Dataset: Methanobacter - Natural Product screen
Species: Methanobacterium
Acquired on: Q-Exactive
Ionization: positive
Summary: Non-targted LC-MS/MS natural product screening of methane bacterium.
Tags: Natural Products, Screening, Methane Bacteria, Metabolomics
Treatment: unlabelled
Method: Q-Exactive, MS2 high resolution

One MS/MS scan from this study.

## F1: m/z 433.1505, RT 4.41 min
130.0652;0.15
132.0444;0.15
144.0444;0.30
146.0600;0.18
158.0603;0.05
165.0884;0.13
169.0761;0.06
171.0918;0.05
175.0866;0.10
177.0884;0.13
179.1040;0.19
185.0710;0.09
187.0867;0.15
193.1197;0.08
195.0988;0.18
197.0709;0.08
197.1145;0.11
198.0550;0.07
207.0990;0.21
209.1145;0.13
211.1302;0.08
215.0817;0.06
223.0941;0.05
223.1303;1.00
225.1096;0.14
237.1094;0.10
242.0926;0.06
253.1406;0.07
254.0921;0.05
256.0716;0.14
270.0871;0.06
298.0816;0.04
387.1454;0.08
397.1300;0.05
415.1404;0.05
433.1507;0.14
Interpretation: Small ions: 130.0652 C9H8N+. Possible markers: 130.0652 (indole methylene). Candidate ion formulas, none certain: C23H21N4O5+ (score 0.45, explains 100%). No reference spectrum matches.
